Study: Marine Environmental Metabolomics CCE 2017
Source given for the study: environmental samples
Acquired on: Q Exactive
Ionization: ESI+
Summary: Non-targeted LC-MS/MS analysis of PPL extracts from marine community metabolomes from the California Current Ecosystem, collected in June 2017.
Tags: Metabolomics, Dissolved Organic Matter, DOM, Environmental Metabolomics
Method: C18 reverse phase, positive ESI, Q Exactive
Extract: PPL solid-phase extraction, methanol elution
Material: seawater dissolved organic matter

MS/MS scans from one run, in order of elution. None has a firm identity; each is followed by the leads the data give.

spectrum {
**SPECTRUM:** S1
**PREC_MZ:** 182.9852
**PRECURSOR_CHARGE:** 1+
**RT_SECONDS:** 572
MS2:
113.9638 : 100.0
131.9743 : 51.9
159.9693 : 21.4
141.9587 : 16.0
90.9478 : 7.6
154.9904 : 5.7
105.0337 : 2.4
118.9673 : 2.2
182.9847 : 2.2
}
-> Likely inorganic or metal-containing ion.

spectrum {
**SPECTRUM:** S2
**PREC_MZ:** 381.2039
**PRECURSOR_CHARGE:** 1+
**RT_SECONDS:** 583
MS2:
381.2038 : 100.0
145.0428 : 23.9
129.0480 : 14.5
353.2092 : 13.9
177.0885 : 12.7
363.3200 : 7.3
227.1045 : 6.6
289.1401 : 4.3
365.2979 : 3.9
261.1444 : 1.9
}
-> Ion C22H30NaO4+, likely [M+Na]+ of C22H30O4; structure open.

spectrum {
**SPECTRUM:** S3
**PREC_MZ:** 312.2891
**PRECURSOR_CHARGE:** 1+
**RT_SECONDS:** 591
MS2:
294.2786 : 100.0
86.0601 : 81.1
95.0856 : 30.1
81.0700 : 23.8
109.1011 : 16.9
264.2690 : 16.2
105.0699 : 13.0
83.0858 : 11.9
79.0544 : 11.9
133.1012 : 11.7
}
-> Tentatively the lipid SPB 19:2;O2 (C19H37NO2, [M+H]+).
Annotated peaks: 79.0544 C6H7+ | 81.0700 C6H9+ | 83.0858 C6H11+ | 86.0601 C4H8NO+ | 95.0856 C7H11+ | 105.0699 C8H9+ | 109.1011 C8H13+ | 133.1012 C10H13+ | 264.2690 C18H34N+ (CH4O2 lost) | 294.2786 C19H36NO+ (H2O lost)

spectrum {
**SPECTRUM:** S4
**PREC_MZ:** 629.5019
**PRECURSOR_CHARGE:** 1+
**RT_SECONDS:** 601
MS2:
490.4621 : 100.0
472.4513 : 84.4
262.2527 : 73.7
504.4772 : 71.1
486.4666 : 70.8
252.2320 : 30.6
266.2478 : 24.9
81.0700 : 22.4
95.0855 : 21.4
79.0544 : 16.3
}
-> By mass alone: 95.0855 C7H11+, 81.0700 C6H9+, 79.0544 C6H7+. Formula: undetermined. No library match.

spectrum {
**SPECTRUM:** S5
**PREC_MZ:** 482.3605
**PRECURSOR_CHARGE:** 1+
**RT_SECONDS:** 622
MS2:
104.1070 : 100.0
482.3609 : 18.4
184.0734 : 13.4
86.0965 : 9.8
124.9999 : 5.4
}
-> Likely the lipid LPC O-16:0 (C24H52NO6P, [M+H]+).
Annotated peaks: 86.0965 C5H12N+ | 104.1070 C5H14NO+ | 124.9999 C2H6O4P+ | 184.0734 C5H15NO4P+ | 482.3609 C24H53NO6P+ (precursor)

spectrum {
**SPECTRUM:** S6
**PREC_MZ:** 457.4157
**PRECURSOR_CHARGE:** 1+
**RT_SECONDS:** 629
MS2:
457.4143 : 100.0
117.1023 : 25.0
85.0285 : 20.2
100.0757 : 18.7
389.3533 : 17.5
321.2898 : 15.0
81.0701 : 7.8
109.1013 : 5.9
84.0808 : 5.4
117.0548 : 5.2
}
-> Neutral losses: C5H8 to 389.3533. By mass alone: 117.1023 C5H13N2O+, 117.0548 C5H9O3+, 109.1013 C8H13+, 100.0757 C5H10NO+, 85.0285 C4H5O2+, 84.0808 C5H10N+, 81.0701 C6H9+. Formula: undetermined. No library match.

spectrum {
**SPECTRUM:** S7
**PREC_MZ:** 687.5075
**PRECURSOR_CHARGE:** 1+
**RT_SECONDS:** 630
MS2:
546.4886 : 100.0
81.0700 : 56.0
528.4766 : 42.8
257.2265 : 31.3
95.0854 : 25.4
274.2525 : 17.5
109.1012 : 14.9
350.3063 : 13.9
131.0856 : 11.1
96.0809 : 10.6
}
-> Tentatively the lipid PE-Cer 35:3;O3 (C37H71N2O7P, [M+H]+).
Annotated peaks: 81.0700 C6H9+ | 95.0854 C7H11+ | 96.0809 C6H10N+ | 109.1012 C8H13+ | 131.0856 C10H11+ | 257.2265 C19H29+ | 274.2525 C19H32N+ | 350.3063 C22H40NO2+ | 528.4766 C35H62NO2+ | 546.4886 C35H64NO3+

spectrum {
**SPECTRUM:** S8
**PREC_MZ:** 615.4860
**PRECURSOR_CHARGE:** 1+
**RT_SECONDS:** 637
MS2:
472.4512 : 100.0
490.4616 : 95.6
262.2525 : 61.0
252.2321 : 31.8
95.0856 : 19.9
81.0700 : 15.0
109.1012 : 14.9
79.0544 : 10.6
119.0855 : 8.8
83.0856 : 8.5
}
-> By mass alone: 119.0855 C9H11+, 109.1012 C8H13+, 95.0856 C7H11+, 83.0856 C6H11+, 81.0700 C6H9+, 79.0544 C6H7+. Ranked ion formulas (unconfirmed): C34H68N2O5P+ 0.32. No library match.

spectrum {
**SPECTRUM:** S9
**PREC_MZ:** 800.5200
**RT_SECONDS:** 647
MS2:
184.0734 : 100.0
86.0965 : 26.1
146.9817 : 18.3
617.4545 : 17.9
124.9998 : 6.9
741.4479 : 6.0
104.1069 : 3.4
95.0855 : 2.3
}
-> Tentative composition C44H76NNaO8P+.
Annotated peaks: 86.0965 C5H12N+ | 146.9817 C2H5NaO4P+ | 741.4479 C41H67NaO8P+ (C3H9N lost)

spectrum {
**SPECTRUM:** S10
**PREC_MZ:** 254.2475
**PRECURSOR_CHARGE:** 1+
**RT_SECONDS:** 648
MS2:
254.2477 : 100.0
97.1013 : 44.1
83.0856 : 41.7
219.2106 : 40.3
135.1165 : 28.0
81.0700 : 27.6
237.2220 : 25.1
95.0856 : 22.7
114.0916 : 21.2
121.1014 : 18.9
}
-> Ion C16H32NO+, likely [M+H]+ of C16H31NO; structure open.
Annotated peaks: 81.0700 C6H9+ | 83.0856 C6H11+ | 95.0856 C7H11+ | 97.1013 C7H13+ | 114.0916 C6H12NO+ | 121.1014 C9H13+ | 135.1165 C10H15+ | 219.2106 C16H27+ (H2O + NH3 lost) | 237.2220 C16H29O+ (NH3 lost) | 254.2477 C16H32NO+ (precursor)

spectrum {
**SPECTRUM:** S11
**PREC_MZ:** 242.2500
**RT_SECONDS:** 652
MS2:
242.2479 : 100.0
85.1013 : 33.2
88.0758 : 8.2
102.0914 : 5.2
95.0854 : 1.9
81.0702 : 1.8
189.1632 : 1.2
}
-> Ion C15H32NO+, likely [M+H]+ of C15H31NO; structure open.
Annotated peaks: 81.0702 C6H9+ | 85.1013 C6H13+ | 88.0758 C4H10NO+ | 95.0854 C7H11+ | 102.0914 C5H12NO+ | 242.2479 C15H32NO+ (precursor)

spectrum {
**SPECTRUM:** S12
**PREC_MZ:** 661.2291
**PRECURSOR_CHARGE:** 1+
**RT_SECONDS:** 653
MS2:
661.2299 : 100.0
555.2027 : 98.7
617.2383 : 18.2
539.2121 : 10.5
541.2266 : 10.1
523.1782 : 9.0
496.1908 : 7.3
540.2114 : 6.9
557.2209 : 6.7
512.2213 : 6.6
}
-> Tentative composition C37H33N4O8+.
Annotated peaks: 496.1908 C34H26NO3+ | 512.2213 C35H30NO3+ | 617.2383 C36H33N4O6+ (CO2 lost) | 661.2299 C37H33N4O8+ (precursor)

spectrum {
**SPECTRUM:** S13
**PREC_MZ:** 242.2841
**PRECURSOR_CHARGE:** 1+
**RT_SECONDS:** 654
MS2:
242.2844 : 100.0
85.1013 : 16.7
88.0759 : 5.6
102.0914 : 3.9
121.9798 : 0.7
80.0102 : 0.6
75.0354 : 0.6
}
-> Composition C16H36N+; not identified further. A better scan would help confirm this.
Annotated peaks: 85.1013 C6H13+ | 242.2844 C16H36N+ (precursor)

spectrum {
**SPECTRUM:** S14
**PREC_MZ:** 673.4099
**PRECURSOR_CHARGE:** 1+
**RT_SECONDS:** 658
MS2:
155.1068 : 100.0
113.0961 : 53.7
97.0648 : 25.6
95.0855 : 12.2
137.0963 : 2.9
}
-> Tentative composition C42H57O7+. This ion alone may not settle the call.
Annotated peaks: 95.0855 C7H11+ | 97.0648 C6H9O+ | 113.0961 C7H13O+ | 155.1068 C9H15O2+

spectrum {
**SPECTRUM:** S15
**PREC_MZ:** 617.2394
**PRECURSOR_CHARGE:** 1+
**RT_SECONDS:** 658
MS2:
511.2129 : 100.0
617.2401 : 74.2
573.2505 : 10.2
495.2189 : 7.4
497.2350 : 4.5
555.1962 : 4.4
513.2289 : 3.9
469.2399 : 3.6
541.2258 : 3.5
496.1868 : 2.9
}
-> Tentative composition C36H33N4O6+.
Annotated peaks: 495.2189 C33H27N4O+ | 573.2505 C35H33N4O4+ (CO2 lost) | 617.2401 C36H33N4O6+ (precursor)

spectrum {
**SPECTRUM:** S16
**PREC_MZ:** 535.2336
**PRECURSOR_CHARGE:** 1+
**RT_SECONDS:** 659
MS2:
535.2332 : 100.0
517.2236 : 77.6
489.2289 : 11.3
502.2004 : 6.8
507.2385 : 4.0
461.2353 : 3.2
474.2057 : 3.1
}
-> Ion C32H31N4O4+, likely [M+H]+ of C32H30N4O4; structure open.
Annotated peaks: 489.2289 C31H29N4O2+ (CH2O2 lost) | 507.2385 C31H31N4O3+ (CO lost) | 517.2236 C32H29N4O3+ (H2O lost) | 535.2332 C32H31N4O4+ (precursor)

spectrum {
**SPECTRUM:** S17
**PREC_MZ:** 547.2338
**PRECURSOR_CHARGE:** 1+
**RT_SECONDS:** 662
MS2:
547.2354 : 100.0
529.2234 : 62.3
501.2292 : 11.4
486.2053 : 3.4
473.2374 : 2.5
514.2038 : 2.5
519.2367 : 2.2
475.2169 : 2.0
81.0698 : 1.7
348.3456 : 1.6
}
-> Ion C33H31N4O4+, likely [M+H]+ of C33H30N4O4; structure open.
Possible structures for C33H30N4O4 [M+H]+ (probability): C=CC1=C(C)c2cc3[nH]c(cc4nc5c6c7[nH]c(cc1n2)c(C)c7C(=O)OC6(O)C(=O)CCC5C4C)c(C)c3C=C (in silico): 11% | none of these: 89%
Annotated peaks: 501.2292 C32H29N4O2+ (CH2O2 lost) | 529.2234 C33H29N4O3+ (H2O lost) | 547.2354 C33H31N4O4+ (precursor)

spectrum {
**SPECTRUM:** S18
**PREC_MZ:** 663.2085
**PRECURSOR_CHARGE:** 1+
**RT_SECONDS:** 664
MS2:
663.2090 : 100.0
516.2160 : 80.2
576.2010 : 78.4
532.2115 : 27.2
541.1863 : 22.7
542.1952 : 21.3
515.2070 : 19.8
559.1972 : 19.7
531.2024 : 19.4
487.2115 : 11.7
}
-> Ranked ion formulas (unconfirmed): C36H39O8S2+ 0.08. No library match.

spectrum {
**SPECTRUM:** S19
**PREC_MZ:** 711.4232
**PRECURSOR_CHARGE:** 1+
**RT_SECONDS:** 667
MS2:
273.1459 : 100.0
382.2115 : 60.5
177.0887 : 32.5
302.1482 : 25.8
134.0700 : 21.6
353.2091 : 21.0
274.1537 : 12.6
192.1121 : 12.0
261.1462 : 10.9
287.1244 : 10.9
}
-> Ranked ion formulas (unconfirmed): C43H60NaO7+ 0.20. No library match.

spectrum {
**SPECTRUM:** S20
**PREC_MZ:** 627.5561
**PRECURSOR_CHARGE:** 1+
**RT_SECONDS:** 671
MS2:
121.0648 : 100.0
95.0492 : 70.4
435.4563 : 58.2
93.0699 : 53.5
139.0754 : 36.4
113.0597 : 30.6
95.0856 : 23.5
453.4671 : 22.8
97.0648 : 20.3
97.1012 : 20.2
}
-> Ranked ion formulas (unconfirmed): C38H75O6+ 0.89. Top candidate: [M+H]+ of C38H74O6. Assuming C38H75O6+: peaks explained: 453.4671 C30H61O2+, 435.4563 C30H59O+, 139.0754 C8H11O2+, 121.0648 C8H9O+, 113.0597 C6H9O2+, 97.1012 C7H13+, 97.0648 C6H9O+, 95.0856 C7H11+, 95.0492 C6H7O+, 93.0699 C7H9+. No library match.

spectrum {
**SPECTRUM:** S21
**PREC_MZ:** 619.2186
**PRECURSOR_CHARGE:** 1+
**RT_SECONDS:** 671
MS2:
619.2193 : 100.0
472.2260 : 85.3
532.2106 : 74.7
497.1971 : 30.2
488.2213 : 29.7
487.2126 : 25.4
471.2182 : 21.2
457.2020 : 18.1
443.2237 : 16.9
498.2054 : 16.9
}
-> Ranked ion formulas (unconfirmed): C35H31N4O7+ 0.09. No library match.

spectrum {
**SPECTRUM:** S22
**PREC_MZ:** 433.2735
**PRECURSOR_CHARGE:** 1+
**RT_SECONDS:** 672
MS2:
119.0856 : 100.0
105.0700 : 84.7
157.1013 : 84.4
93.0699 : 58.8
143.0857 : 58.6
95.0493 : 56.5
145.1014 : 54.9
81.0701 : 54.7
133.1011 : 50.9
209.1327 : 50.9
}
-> Tentative composition C29H37O3+.
Annotated peaks: 81.0701 C6H9+ | 93.0699 C7H9+ | 95.0493 C6H7O+ | 105.0700 C8H9+ | 119.0856 C9H11+ | 133.1011 C10H13+ | 143.0857 C11H11+ | 145.1014 C11H13+ | 157.1013 C12H13+ | 209.1327 C16H17+

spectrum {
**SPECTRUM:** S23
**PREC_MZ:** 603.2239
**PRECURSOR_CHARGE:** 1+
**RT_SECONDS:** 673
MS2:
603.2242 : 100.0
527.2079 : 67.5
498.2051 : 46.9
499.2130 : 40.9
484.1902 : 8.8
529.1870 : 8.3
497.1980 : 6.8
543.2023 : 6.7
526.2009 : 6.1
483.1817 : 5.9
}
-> Tentative composition C35H31N4O6+.
Possible structures for C35H30N4O6 [M+H]+ (probability): C=CC1=C(C)c2cc3[nH]c(cc4nc(c5c6[nH]c(cc1n2)c(C)c6C(=O)C5(O)C(=O)OC)C(C=CC(=O)O)=C4C)c(C)c3C=C: 25% | C=CC1=C(C)c2cc3[nH]c(c(C=CC4(O)OO4)c3C)c3c4nc(cc5[nH]c(cc1n2)c(C)c5C=C)C(C)=C4C(=O)C3C(=O)OC: 5% | none of these: 70%
Annotated peaks: 484.1902 C33H26NO3+ | 497.1980 C32H25N4O2+ | 527.2079 C33H27N4O3+ (C2H4O3 lost) | 529.1870 C32H25N4O4+ (C3H6O2 lost) | 543.2023 C33H27N4O4+ (C2H4O2 lost) | 603.2242 C35H31N4O6+ (precursor)

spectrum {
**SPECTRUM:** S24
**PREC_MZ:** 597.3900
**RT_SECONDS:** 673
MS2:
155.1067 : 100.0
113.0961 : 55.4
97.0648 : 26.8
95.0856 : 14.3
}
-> By mass alone: 155.1067 C9H15O2+, 113.0961 C7H13O+, 97.0648 C6H9O+, 95.0856 C7H11+. Formula: undetermined. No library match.

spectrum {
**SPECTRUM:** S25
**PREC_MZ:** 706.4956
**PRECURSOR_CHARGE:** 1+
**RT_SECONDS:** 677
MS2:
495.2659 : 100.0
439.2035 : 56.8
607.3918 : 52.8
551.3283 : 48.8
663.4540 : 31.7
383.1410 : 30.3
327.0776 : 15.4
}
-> Ranked ion formulas (unconfirmed): C44H69NO4P+ 0.15. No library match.

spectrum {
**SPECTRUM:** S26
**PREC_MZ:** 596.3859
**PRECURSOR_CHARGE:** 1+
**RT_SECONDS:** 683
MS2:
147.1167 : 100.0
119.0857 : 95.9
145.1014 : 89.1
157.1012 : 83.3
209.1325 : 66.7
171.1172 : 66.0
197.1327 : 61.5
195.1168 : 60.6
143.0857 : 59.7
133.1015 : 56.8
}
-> By mass alone: 171.1172 C13H15+, 157.1012 C12H13+, 147.1167 C11H15+, 145.1014 C11H13+, 143.0857 C11H11+, 133.1015 C10H13+, 119.0857 C9H11+. Ranked ion formulas (unconfirmed): C36H55NO4P+ 0.09. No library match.

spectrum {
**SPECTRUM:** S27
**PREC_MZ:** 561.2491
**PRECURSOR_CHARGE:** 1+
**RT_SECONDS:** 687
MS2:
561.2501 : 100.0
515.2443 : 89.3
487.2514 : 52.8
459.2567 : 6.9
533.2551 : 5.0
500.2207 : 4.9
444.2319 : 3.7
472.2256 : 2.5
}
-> Tentative composition C34H33N4O4+.
Annotated peaks: 444.2319 C32H30NO+ | 515.2443 C33H31N4O2+ (CH2O2 lost) | 533.2551 C33H33N4O3+ (CO lost) | 561.2501 C34H33N4O4+ (precursor)

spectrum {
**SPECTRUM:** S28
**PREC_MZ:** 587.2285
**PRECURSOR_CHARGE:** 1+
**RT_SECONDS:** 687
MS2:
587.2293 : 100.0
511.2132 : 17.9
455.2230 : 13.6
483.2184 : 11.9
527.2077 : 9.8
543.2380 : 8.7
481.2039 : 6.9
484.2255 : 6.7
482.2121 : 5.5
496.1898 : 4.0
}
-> Ion C35H31N4O5+, likely [M+H]+ of C35H30N4O5; structure open.
Possible structures for C35H30N4O5 [M+H]+ (probability): C=CC1=C(C)c2cc3[nH]c(c(C=CC(=O)O)c3C)c3c4nc(cc5[nH]c(cc1n2)c(C)c5C=C)C(C)=C4C(=O)C3C(=O)OC: 30% | none of these: 70%
Annotated peaks: 482.2121 C34H28NO2+ | 483.2184 C32H27N4O+ | 484.2255 C32H28N4O+• | 511.2132 C33H27N4O2+ (C2H4O3 lost) | 527.2077 C33H27N4O3+ (C2H4O2 lost) | 543.2380 C34H31N4O3+ (CO2 lost) | 587.2293 C35H31N4O5+ (precursor)

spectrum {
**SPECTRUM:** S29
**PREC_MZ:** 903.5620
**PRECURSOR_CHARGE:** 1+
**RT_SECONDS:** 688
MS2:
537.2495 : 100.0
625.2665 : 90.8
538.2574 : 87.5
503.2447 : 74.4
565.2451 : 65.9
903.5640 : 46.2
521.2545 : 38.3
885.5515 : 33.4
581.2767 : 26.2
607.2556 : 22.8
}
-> Tentatively C=Cc1c(C)c2cc3nc(c4c5nc(cc6[nH]c(cc1[nH]2)c(C)c6CC)C(C)=C5C(=O)OC4(O)C(=O)OC)C(CCC(=O)OCC=C(C)CCCC(C)CCCC(C)CCCC(C)C)C3C or a related isomer (C55H74N4O7, [M+H]+).
Possible structures for C55H74N4O7 [M+H]+ (probability): C=Cc1c(C)c2cc3nc(c4c5nc(cc6[nH]c(cc1[nH]2)c(C)c6CC)C(C)=C5C(=O)OC4(O)C(=O)OC)C(CCC(=O)OCC=C(C)CCCC(C)CCCC(C)CCCC(C)C)C3C: 61% | none of these: 39%
Annotated peaks: 503.2447 C32H31N4O2+ | 537.2495 C32H33N4O4+ | 538.2574 C32H34N4O4+• | 565.2451 C33H33N4O5+ | 581.2767 C34H37N4O5+ | 607.2556 C35H35N4O6+ | 625.2665 C35H37N4O7+ | 885.5515 C55H73N4O6+ (H2O lost) | 903.5640 C55H75N4O7+ (precursor)

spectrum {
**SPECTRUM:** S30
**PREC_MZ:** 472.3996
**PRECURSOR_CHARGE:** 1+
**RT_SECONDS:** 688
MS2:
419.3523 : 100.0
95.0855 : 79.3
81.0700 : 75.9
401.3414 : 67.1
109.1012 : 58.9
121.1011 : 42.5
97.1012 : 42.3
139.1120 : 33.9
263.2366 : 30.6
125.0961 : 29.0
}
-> Ion C27H54NO5+, likely [M+NH4]+ of C27H50O5; structure open.
Annotated peaks: 81.0700 C6H9+ | 95.0855 C7H11+ | 97.1012 C7H13+ | 109.1012 C8H13+ | 121.1011 C9H13+ | 125.0961 C8H13O+ | 139.1120 C9H15O+ | 401.3414 C27H45O2+ (H9NO3 lost) | 419.3523 C27H47O3+ (2 H2O + NH3 lost)

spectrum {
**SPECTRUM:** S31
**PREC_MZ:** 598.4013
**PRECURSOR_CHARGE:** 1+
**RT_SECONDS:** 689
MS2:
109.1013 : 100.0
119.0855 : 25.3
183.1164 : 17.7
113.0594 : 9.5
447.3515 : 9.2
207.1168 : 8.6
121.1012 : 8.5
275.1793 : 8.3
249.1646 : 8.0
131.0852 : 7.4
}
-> By mass alone: 131.0852 C10H11+, 121.1012 C9H13+, 119.0855 C9H11+, 113.0594 C6H9O2+, 109.1013 C8H13+. Formula: undetermined. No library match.

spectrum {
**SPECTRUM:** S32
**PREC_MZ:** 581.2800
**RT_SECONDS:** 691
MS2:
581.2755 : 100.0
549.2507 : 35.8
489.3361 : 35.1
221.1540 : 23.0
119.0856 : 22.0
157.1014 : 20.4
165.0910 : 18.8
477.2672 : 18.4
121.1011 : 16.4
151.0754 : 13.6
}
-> By mass alone: 165.0910 C10H13O2+, 157.1014 C12H13+, 151.0754 C9H11O2+, 121.1011 C9H13+, 119.0856 C9H11+. Formula: undetermined. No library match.

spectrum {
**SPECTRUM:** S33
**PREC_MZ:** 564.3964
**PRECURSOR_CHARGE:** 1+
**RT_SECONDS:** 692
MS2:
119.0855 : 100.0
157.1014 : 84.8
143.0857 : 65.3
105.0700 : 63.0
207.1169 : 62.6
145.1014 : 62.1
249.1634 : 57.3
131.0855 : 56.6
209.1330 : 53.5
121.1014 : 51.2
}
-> By mass alone: 157.1014 C12H13+, 145.1014 C11H13+, 143.0857 C11H11+, 131.0855 C10H11+, 121.1014 C9H13+, 119.0855 C9H11+, 105.0700 C8H9+. Ranked ion formulas (unconfirmed): C36H55NO2P+ 0.10. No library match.

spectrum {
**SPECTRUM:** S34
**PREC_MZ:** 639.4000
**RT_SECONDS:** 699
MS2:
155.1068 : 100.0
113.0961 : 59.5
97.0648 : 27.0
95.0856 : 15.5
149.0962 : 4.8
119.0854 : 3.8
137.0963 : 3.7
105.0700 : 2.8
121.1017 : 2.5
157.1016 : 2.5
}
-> By mass alone: 155.1068 C9H15O2+, 113.0961 C7H13O+, 97.0648 C6H9O+, 95.0856 C7H11+. Ranked ion formulas (unconfirmed): C37H55N2O7+ 0.42. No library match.
